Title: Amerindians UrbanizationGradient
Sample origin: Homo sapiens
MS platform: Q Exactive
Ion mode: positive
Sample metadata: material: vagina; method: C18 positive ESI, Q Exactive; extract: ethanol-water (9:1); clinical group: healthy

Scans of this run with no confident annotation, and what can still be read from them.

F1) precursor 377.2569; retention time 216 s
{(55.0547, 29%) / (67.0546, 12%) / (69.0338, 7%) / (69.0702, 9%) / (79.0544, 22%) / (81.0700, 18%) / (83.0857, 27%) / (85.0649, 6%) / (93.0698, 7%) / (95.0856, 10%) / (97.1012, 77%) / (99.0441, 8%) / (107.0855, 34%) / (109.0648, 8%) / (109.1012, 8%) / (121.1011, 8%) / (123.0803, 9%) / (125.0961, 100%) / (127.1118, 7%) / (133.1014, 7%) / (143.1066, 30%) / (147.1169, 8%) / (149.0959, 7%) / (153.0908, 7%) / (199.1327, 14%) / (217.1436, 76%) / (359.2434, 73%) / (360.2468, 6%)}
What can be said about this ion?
Fragments with one fitting formula: 147.1169 C11H15+, 133.1014 C10H13+, 109.1012 C8H13+, 107.0855 C8H11+, 97.1012 C7H13+, 95.0856 C7H11+, 93.0698 C7H9+, 83.0857 C6H11+, 81.0700 C6H9+, 79.0544 C6H7+, 69.0702 C5H9+, 69.0338 C4H5O+, 67.0546 C5H7+, 55.0547 C4H7+.

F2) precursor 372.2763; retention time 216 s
{(59.0496, 27%) (C3H7O+) / (81.0701, 13%) (C6H9+) / (83.0857, 21%) (C6H11+) / (93.0699, 18%) (C7H9+) / (95.0856, 17%) (C7H11+) / (97.1013, 11%) (C7H13+) / (99.0440, 39%) (C5H7O2+) / (107.0855, 16%) (C8H11+) / (109.0647, 14%) (C7H9O+) / (109.1012, 15%) (C8H13+) / (111.0804, 20%) (C7H11O+) / (119.0855, 12%) (C9H11+) / (121.1012, 12%) / (123.0799, 18%) (C8H11O+) / (125.0961, 26%) (C8H13O+) / (127.1119, 20%) (C8H15O+) / (133.1015, 12%) (C10H13+) / (147.1167, 12%) (C11H15+) / (149.0964, 12%) (C10H13O+) / (151.1121, 12%) (C10H15O+) / (163.1121, 15%) (C11H15O+) / (205.1222, 30%) / (209.1539, 15%) (C13H21O2+ loss of C7H17NO3) / (223.1329, 65%) / (273.1848, 16%) (C18H25O2+ loss of C2H13NO3) / (291.1948, 54%) (C18H27O3+ loss of C2H11NO2) / (309.2055, 100%) (C18H29O4+ loss of C2H9NO) / (337.2005, 12%)}
Annotation?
Likely formula C20H34O5 ([M+NH4]+, ion C20H38NO5+).

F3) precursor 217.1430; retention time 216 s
{(55.0548, 10%) (C4H7+ loss of C7H14O4) / (56.9654, 11%) / (57.0340, 21%) (C3H5O+ loss of C8H16O3) / (67.0546, 21%) (C5H7+ loss of C6H14O4) / (69.0703, 45%) (C5H9+ loss of C6H12O4) / (71.0494, 57%) (C4H7O+ loss of C7H14O3) / (79.0545, 10%) (C6H7+ loss of C5H14O4) / (81.0701, 44%) (C6H9+ loss of C5H12O4) / (83.0857, 10%) (C6H11+ loss of C5H10O4) / (93.0700, 27%) (C7H9+ loss of C4H12O4) / (95.0855, 41%) (C7H11+ loss of C4H10O4) / (97.0648, 33%) (C6H9O+ loss of C5H12O3) / (97.1012, 12%) (C7H13+ loss of C4H8O4) / (107.0854, 36%) (C8H11+ loss of C3H10O4) / (109.1012, 8%) (C8H13+ loss of C3H8O4) / (119.0855, 11%) (C9H11+ loss of C2H10O4) / (121.1014, 8%) / (135.1168, 100%) (C10H15+ loss of CH6O4) / (153.1273, 58%) (C10H17O+ loss of CH2O2 + H2O) / (155.0700, 8%) (C8H11O3+ loss of C3H10O) / (155.1429, 19%) (C10H19O+ loss of CH2O3) / (157.1011, 9%) / (159.1169, 29%) / (176.9719, 19%) / (185.0840, 10%) / (194.9825, 9%) / (199.1119, 9%) / (217.1435, 64%) (C11H21O4+ (precursor))}
Identity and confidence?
[M+H]+ of C11H20O4, probably Undecanedioic acid, O=C(O)CCCCCCCCCC(=O)O.
Chance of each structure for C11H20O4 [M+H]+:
- 0.84 Undecanedioic acid, O=C(O)CCCCCCCCCC(=O)O
- 0.16 none of these

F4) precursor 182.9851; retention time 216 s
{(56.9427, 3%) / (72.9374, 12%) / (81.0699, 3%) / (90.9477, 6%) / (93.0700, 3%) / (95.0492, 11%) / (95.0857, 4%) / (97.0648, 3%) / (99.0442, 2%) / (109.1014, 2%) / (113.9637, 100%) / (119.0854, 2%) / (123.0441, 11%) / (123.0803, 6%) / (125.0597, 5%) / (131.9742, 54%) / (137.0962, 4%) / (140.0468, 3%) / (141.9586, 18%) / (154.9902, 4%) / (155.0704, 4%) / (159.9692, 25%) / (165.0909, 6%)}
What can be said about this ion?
Reads as iron adduct ion (FeC5H7N2O2+). This scan alone may not settle the call.

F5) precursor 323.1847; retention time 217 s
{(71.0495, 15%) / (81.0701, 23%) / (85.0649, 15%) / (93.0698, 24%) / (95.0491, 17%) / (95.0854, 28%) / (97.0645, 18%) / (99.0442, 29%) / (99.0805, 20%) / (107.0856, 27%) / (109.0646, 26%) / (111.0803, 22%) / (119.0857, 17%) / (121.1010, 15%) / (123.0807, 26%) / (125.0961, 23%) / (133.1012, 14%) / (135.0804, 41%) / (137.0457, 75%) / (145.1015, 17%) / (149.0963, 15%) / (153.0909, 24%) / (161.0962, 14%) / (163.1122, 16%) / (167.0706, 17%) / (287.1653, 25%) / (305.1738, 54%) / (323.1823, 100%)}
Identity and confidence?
Neutral losses: H2O to 305.1738. Fragments with one fitting formula: 163.1122 C11H15O+, 149.0963 C10H13O+, 145.1015 C11H13+, 133.1012 C10H13+, 123.0807 C8H11O+, 119.0857 C9H11+, 107.0856 C8H11+, 95.0854 C7H11+, 93.0698 C7H9+, 81.0701 C6H9+, 71.0495 C4H7O+.

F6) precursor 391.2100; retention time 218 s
{(57.0704, 10%) (C4H9+) / (71.0859, 14%) (C5H11+) / (95.0855, 3%) / (99.0441, 2%) / (107.0854, 2%) / (109.0651, 3%) / (123.0804, 2%) / (125.0961, 3%) / (149.0234, 100%) (C8H5O3+) / (150.0266, 2%) / (167.0341, 14%) (C8H7O4+) / (391.2079, 63%) (C20H32NaO6+ (precursor))}
What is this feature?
Tentative composition C20H32NaO6+.

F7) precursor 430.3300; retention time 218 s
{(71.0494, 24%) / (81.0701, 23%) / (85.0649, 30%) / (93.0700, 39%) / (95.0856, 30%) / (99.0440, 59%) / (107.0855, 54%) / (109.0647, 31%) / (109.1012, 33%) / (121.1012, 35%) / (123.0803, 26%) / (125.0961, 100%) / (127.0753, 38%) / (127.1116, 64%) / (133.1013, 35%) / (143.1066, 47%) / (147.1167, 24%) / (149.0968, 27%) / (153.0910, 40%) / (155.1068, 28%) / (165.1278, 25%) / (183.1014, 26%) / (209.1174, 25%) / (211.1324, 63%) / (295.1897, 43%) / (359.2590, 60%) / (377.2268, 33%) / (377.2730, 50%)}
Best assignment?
Tentative formulas, best first: C27H44NO3+ 0.43. Fragments with one fitting formula: 165.1278 C11H17O+, 149.0968 C10H13O+, 147.1167 C11H15+, 133.1013 C10H13+, 109.1012 C8H13+, 107.0855 C8H11+, 95.0856 C7H11+, 93.0700 C7H9+, 81.0701 C6H9+, 71.0494 C4H7O+.

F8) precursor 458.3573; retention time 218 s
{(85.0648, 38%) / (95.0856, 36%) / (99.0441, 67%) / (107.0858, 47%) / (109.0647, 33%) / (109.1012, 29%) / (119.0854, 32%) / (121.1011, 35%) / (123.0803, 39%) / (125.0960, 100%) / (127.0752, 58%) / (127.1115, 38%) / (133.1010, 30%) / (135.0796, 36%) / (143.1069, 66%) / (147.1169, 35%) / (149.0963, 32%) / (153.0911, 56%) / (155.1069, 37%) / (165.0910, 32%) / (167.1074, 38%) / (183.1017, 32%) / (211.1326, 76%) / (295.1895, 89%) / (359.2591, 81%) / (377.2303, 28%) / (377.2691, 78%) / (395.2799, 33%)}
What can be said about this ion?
Fragments with one fitting formula: 155.1069 C9H15O2+, 149.0963 C10H13O+, 147.1169 C11H15+, 143.1069 C8H15O2+, 133.1010 C10H13+, 119.0854 C9H11+, 109.1012 C8H13+, 107.0858 C8H11+, 95.0856 C7H11+.

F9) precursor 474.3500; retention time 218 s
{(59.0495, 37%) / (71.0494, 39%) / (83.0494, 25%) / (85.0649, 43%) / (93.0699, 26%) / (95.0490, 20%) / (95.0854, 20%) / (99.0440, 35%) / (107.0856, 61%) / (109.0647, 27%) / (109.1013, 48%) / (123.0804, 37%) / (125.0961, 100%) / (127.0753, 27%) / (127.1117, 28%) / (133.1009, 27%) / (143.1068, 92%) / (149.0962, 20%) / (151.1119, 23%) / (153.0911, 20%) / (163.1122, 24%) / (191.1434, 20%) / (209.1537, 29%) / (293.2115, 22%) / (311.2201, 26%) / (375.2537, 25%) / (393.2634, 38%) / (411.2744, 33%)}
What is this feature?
Fragments with one fitting formula: 163.1122 C11H15O+, 133.1009 C10H13+, 109.1013 C8H13+, 107.0856 C8H11+, 95.0854 C7H11+, 93.0699 C7H9+, 83.0494 C5H7O+, 71.0494 C4H7O+, 59.0495 C3H7O+.

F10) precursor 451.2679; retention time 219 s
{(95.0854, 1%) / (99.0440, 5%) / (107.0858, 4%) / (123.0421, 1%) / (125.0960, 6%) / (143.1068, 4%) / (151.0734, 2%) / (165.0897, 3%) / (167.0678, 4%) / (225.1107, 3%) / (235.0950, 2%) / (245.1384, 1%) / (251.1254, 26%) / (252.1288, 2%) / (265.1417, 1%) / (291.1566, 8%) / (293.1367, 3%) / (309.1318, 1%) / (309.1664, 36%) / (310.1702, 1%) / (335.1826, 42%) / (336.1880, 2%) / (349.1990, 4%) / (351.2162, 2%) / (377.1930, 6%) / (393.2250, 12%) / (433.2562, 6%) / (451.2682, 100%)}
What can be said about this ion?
Tentative composition C25H39O7+. This scan alone may not settle the call.

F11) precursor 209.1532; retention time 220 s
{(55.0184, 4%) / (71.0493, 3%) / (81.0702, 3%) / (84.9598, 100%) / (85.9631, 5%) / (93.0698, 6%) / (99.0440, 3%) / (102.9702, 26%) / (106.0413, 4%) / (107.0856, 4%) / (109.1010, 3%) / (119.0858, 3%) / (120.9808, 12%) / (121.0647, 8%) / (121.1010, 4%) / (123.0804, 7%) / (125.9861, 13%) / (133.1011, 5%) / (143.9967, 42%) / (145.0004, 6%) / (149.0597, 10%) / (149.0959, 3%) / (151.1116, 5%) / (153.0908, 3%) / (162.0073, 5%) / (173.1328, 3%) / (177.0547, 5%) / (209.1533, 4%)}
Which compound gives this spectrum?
Ion formula C13H21O2+; adduct and structure open. This scan alone may not settle the call. Much of the strong signal is not assigned to this ion.

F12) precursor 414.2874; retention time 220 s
{(71.0495, 23%) (C4H7O+) / (81.0700, 26%) (C6H9+) / (93.0698, 31%) (C7H9+) / (95.0854, 39%) (C7H11+) / (99.0442, 57%) (C5H7O2+) / (107.0854, 58%) (C8H11+) / (109.0647, 24%) (C7H9O+) / (109.1010, 27%) (C8H13+) / (123.0802, 29%) (C8H11O+) / (125.0595, 34%) (C7H9O2+) / (125.0961, 62%) (C8H13O+) / (127.1117, 28%) (C8H15O+) / (135.0805, 24%) (C9H11O+) / (153.0907, 68%) (C9H13O2+) / (155.1064, 27%) (C9H15O2+) / (167.1070, 36%) (C10H15O2+) / (167.1429, 64%) (C11H19O+) / (195.1016, 27%) (C11H15O3+) / (209.1174, 92%) (C12H17O3+) / (213.1122, 66%) (C11H17O4+) / (279.1596, 23%) / (293.1743, 26%) / (297.1684, 55%) (C16H25O5+ loss of C6H15NO) / (333.2067, 38%) (C20H29O4+ loss of C2H11NO2) / (351.2165, 100%) (C20H31O5+ loss of C2H9NO) / (361.2376, 42%) (C22H33O4+ loss of 2 H2O + NH3) / (379.2482, 27%) (C22H35O5+ loss of H2O + NH3) / (414.2860, 41%) (C22H40NO6+ (precursor))}
What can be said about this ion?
Tentative composition C22H40NO6+. This scan alone may not settle the call.

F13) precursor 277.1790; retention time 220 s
{(69.0703, 38%) (C5H9+) / (81.0699, 24%) (C6H9+ loss of C9H17NaO3) / (93.0699, 24%) (C7H9+ loss of C8H17NaO3) / (95.0856, 37%) (C7H11+ loss of C8H15NaO3) / (99.0440, 18%) (C5H7O2+ loss of C10H19NaO) / (107.0856, 35%) (C8H11+ loss of C7H15NaO3) / (109.0648, 30%) (C7H9O+ loss of C8H17NaO2) / (109.1012, 15%) (C8H13+ loss of C7H13NaO3) / (111.0805, 13%) (C7H11O+ loss of C8H15NaO2) / (111.1167, 19%) (C8H15+ loss of C7H11NaO3) / (119.0857, 15%) (C9H11+ loss of C6H15NaO3) / (121.1012, 29%) / (123.0805, 13%) (C8H11O+ loss of C7H15NaO2) / (125.0598, 12%) (C7H9O2+ loss of C8H17NaO) / (125.0963, 12%) (C8H13O+ loss of C7H13NaO2) / (131.0857, 12%) (C10H11+ loss of C5H15NaO3) / (133.1012, 18%) (C10H13+ loss of C5H13NaO3) / (135.0804, 13%) (C9H11O+ loss of C6H15NaO2) / (137.0596, 21%) (C8H9O2+ loss of C7H17NaO) / (139.1119, 13%) (C9H15O+ loss of C6H11NaO2) / (147.1167, 14%) (C11H15+ loss of C4H11NaO3) / (149.0961, 15%) (C10H13O+ loss of C5H13NaO2) / (149.1325, 23%) (C11H17+ loss of C4H9NaO3) / (159.1173, 23%) (C12H15+ loss of C3H11NaO3) / (201.1634, 12%) (C15H21+ loss of H5NaO3) / (230.9574, 13%) / (259.1695, 17%) / (277.1779, 100%) (C15H26NaO3+ (precursor))}
What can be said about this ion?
Tentative composition C15H26NaO3+.

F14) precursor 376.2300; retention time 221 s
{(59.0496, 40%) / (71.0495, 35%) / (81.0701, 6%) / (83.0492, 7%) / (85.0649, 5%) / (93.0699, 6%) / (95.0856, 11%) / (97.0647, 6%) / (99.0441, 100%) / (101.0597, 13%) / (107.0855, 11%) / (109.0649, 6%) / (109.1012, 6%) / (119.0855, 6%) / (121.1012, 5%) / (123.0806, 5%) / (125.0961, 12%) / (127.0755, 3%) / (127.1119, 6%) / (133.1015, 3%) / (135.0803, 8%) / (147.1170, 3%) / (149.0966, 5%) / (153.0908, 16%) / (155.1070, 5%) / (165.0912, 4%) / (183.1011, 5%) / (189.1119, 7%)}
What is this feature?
Tentative formulas, best first: C22H34NO2S+ 0.32. Fragments with one fitting formula: 149.0966 C10H13O+, 119.0855 C9H11+, 109.1012 C8H13+, 107.0855 C8H11+, 95.0856 C7H11+, 93.0699 C7H9+, 81.0701 C6H9+, 71.0495 C4H7O+, 59.0496 C3H7O+.

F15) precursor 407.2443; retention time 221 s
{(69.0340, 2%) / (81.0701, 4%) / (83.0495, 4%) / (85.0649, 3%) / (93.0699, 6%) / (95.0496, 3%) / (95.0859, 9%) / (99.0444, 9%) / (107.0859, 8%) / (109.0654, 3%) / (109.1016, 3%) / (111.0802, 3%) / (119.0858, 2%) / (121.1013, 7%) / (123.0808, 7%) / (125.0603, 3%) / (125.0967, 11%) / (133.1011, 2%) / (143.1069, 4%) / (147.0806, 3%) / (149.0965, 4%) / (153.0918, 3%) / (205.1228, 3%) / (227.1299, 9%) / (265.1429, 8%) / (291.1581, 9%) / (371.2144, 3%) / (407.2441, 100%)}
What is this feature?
Fragments with one fitting formula: 153.0918 C9H13O2+, 149.0965 C10H13O+, 143.1069 C8H15O2+, 133.1011 C10H13+, 125.0967 C8H13O+, 125.0603 C7H9O2+, 123.0808 C8H11O+, 119.0858 C9H11+, 109.1016 C8H13+, 109.0654 C7H9O+, 107.0859 C8H11+, 99.0444 C5H7O2+, 95.0859 C7H11+, 95.0496 C6H7O+, 93.0699 C7H9+, 83.0495 C5H7O+, 81.0701 C6H9+, 69.0340 C4H5O+.

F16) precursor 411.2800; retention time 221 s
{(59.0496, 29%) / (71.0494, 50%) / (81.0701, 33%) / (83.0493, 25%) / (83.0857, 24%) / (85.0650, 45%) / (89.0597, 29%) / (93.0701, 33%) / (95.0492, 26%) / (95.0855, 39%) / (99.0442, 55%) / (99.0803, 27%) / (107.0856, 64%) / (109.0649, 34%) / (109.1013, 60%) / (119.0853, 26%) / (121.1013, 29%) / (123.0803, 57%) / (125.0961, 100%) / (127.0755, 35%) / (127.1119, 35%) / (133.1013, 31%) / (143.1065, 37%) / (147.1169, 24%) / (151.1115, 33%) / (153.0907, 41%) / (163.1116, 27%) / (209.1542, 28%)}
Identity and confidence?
Fragments with one fitting formula: 147.1169 C11H15+, 133.1013 C10H13+, 119.0853 C9H11+, 109.1013 C8H13+, 107.0856 C8H11+, 95.0855 C7H11+, 93.0701 C7H9+, 89.0597 C4H9O2+, 85.0650 C5H9O+, 83.0857 C6H11+, 81.0701 C6H9+, 71.0494 C4H7O+, 59.0496 C3H7O+.

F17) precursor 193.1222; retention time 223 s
{(58.0657, 17%) / (81.0701, 14%) (C6H9+ loss of C6H8O2) / (91.0543, 12%) (C7H7+ loss of C5H10O2) / (93.0701, 27%) (C7H9+ loss of C5H8O2) / (95.0493, 13%) (C6H7O+ loss of C6H10O) / (95.0857, 15%) (C7H11+ loss of C5H6O2) / (99.0442, 25%) (C5H7O2+ loss of C7H10) / (105.0700, 58%) (C8H9+ loss of C4H8O2) / (107.0855, 22%) (C8H11+ loss of C4H6O2) / (107.9599, 100%) / (108.9613, 12%) / (111.9685, 15%) / (119.0856, 36%) (C9H11+ loss of C3H6O2) / (121.1012, 15%) / (128.0193, 27%) / (133.0650, 41%) (C9H9O+ loss of C3H8O) / (133.1012, 91%) (C10H13+ loss of C2H4O2) / (135.0439, 45%) (C8H7O2+ loss of C4H10) / (135.0805, 22%) (C9H11O+ loss of C3H6O) / (135.1169, 64%) (C10H15+ loss of C2H2O2) / (147.1167, 59%) (C11H15+ loss of CH2O2) / (151.9498, 22%) / (157.1017, 12%) (C12H13+ loss of 2 H2O) / (161.0597, 33%) / (169.9602, 17%) / (175.1122, 29%) (C12H15O+ loss of H2O) / (175.1484, 49%) / (193.1219, 47%) (C12H17O2+ (precursor))}
Best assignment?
Likely formula C12H16O2 ([M+H]+, ion C12H17O2+).

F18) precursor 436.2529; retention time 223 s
{(55.0547, 8%) (C4H7+) / (67.0546, 5%) (C5H7+) / (69.0701, 5%) (C5H9+) / (83.0857, 38%) (C6H11+) / (97.1012, 22%) (C7H13+) / (107.0853, 7%) (C8H11+) / (111.0805, 29%) (C7H11O+) / (125.0961, 46%) (C8H13O+) / (129.0912, 6%) (C7H13O2+) / (135.0802, 6%) (C9H11O+) / (139.0752, 6%) (C8H11O2+) / (153.0915, 5%) (C9H13O2+) / (157.0861, 20%) (C8H13O3+) / (171.1018, 11%) (C9H15O3+) / (175.0966, 57%) (C8H15O4+) / (189.1121, 57%) (C9H17O4+) / (213.1122, 72%) (C11H17O4+) / (227.1279, 83%) (C12H19O4+) / (228.1315, 5%) / (231.1227, 98%) (C11H19O5+) / (245.1382, 100%) (C12H21O5+ loss of C8H17NO4) / (246.1423, 6%) / (319.1506, 15%) / (320.1537, 5%) / (383.2061, 23%) (C20H31O7+ loss of 2 H2O + NH3) / (401.2171, 70%) (C20H33O8+ loss of H2O + NH3) / (402.2205, 5%) / (417.2629, 6%)}
Annotation?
Tentative composition C20H38NO9+.

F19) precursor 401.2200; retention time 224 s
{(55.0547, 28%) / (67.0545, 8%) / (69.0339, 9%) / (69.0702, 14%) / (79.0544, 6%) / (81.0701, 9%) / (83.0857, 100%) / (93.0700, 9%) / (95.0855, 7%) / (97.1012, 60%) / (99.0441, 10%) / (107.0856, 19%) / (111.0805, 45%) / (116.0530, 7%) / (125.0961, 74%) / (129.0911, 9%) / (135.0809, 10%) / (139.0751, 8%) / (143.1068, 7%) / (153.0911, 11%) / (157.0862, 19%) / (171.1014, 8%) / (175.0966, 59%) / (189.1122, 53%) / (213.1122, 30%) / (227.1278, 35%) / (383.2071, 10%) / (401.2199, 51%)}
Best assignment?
Tentative formulas, best first: C21H29N4O4+ 0.12. Fragments with one fitting formula: 157.0862 C8H13O3+, 135.0809 C9H11O+, 107.0856 C8H11+, 97.1012 C7H13+, 95.0855 C7H11+, 93.0700 C7H9+, 83.0857 C6H11+, 81.0701 C6H9+, 79.0544 C6H7+, 69.0702 C5H9+, 69.0339 C4H5O+, 67.0545 C5H7+, 55.0547 C4H7+.
